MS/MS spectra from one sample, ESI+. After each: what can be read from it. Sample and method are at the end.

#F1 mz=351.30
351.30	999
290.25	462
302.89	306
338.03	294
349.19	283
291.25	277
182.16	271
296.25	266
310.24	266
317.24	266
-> Ion formula probably C19H40N2NaO2+. This ion alone may not settle the call. Retention time: 5.4 min.

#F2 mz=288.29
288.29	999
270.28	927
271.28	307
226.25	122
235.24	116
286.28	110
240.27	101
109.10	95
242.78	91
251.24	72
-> Ion formula probably C17H38NO2+. Retention time: 5.4 min.

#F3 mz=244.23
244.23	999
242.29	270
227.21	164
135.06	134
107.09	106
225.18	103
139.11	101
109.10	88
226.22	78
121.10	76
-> Ion formula probably C14H30NO2+. A better scan would help confirm this. Retention time: 5.5 min.

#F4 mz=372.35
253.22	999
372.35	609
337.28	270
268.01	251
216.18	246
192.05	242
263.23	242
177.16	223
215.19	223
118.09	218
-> Ion formula probably C22H46NO3+. A better scan would help confirm this. Retention time: 6.0 min.

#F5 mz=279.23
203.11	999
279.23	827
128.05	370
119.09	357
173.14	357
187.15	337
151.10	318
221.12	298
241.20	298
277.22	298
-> Ion formula probably C18H31O2+. A better scan would help confirm this. Retention time: 6.1 min.

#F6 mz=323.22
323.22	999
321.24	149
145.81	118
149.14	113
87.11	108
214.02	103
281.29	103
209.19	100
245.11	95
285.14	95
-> Ion formula probably C17H32NaO4+. This ion alone may not settle the call. Retention time: 6.2 min.

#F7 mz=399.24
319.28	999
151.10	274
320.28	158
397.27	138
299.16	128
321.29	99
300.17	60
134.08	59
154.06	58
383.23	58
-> [M+H]+ of C18H38O7S; probably 2-[2-(2-dodecoxyethoxy)ethoxy]ethyl hydrogen sulfate, CCCCCCCCCCCCOCCOCCOCCOS(=O)(=O)O or a near isomer. Retention time: 6.3 min.
Possible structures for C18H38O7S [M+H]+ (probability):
  2-[2-(2-dodecoxyethoxy)ethoxy]ethyl hydrogen sulfate, CCCCCCCCCCCCOCCOCCOCCOS(=O)(=O)O 0.71
  none of these 0.29

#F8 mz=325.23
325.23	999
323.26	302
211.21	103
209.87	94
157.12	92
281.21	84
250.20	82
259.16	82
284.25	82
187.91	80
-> Ion formula probably C17H34NaO4+. This ion alone may not settle the call. Retention time: 6.6 min.

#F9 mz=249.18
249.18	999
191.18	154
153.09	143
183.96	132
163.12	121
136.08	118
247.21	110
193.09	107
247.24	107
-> The ion is C14H26NaO2+. This ion alone may not settle the call. Retention time: 6.7 min.

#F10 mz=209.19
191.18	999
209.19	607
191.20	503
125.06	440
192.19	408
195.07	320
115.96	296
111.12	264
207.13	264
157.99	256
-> Ion formula probably C14H25O+. Retention time: 6.8 min.

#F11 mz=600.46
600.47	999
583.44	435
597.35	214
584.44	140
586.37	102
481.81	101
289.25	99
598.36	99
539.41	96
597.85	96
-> Ion formula probably C30H66NO10+. This ion alone may not settle the call. Retention time: 6.8 min.

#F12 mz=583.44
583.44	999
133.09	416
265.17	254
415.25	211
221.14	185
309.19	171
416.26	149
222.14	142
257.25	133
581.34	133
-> Tentatively Polidocanol, CCCCCCCCCCCCOCCOCCOCCOCCOCCOCCOCCOCCOCCO or a related isomer (C30H62O10, [M+H]+). Retention time: 6.8 min.

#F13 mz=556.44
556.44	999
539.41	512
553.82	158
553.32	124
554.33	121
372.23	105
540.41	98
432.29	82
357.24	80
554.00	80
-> Ion formula probably C28H62NO9+. This ion alone may not settle the call. Retention time: 6.8 min.

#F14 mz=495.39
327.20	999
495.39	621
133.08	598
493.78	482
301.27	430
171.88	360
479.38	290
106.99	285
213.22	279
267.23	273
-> Ion formula probably C26H55O8+. Retention time: 6.8 min.

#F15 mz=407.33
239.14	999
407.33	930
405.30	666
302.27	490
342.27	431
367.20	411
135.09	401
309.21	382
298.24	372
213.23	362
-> Ion formula probably C22H47O6+. A better scan would help confirm this. Retention time: 6.9 min.

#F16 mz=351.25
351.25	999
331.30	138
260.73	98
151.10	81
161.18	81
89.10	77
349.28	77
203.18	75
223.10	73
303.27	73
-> Ion formula probably C19H36NaO4+. This ion alone may not settle the call. Retention time: 6.9 min.

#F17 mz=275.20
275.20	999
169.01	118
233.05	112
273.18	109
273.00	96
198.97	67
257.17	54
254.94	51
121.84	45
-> Ion formula probably C16H28NaO2+. This ion alone may not settle the call. Retention time: 6.9 min.

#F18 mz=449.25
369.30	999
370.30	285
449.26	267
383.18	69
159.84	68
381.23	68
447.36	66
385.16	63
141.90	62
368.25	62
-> Ion formula probably C20H42NaO7S+. Retention time: 7.2 min.
Possible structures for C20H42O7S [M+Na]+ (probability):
  2-[2-(2-tetradecoxyethoxy)ethoxy]ethyl hydrogen sulfate, CCCCCCCCCCCCCCOCCOCCOCCOS(=O)(=O)O 0.38
  none of these 0.62

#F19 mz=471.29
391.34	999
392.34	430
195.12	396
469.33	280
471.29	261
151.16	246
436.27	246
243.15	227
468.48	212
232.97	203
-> Ion formula probably C22H47O8S+. This ion alone may not settle the call. Retention time: 7.3 min.

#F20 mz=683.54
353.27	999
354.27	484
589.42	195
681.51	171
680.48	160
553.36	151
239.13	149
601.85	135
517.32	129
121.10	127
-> Ion formula probably C38H76NaO8+. This ion alone may not settle the call. Retention time: 7.4 min.

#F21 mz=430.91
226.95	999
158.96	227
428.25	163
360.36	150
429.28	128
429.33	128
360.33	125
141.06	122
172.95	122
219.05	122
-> Reads as inorganic or metal-containing ion. A better scan would help confirm this. Retention time: 8.6 min.

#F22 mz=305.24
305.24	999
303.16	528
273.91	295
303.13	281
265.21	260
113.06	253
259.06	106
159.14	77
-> Ion formula probably C18H34NaO2+. This ion alone may not settle the call. Retention time: 8.6 min.

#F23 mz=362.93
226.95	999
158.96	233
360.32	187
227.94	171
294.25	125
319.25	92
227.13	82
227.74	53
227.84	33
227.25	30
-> Reads as inorganic or metal-containing ion. A better scan would help confirm this. Retention time: 8.8 min.

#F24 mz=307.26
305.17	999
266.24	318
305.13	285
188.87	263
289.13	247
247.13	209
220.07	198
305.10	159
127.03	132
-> The ion is C18H36NaO2+. This ion alone may not settle the call. Retention time: 9.1 min.

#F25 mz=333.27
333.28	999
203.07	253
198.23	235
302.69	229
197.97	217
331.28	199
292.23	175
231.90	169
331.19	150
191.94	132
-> Ion formula probably C20H38NaO2+. This ion alone may not settle the call. Retention time: 9.2 min.

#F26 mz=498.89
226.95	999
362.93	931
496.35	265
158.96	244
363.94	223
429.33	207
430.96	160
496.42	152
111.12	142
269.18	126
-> Reads as inorganic or metal-containing ion. A better scan would help confirm this. Retention time: 9.5 min.

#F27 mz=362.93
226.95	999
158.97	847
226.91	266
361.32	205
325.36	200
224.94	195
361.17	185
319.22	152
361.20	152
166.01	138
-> Reads as inorganic or metal-containing ion. A better scan would help confirm this. Retention time: 9.6 min.

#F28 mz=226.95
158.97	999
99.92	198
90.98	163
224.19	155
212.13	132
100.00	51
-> Reads as inorganic or metal-containing ion. Retention time: 9.7 min.

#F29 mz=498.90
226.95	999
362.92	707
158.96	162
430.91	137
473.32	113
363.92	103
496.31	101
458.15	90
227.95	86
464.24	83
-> Reads as inorganic or metal-containing ion. Retention time: 9.8 min.

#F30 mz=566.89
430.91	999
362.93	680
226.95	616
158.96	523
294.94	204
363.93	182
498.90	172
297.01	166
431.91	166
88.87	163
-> Reads as inorganic or metal-containing ion. Retention time: 9.8 min.

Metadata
Organism or sample type: Homo sapiens
Instrument: maXis
Preparation in this study: Skin swabs extracted in 50% ethanol, analysed by LC-MS/MS on a Bruker maXis qTOF.
Time: day 6
Material: facial skin swab
Dataset: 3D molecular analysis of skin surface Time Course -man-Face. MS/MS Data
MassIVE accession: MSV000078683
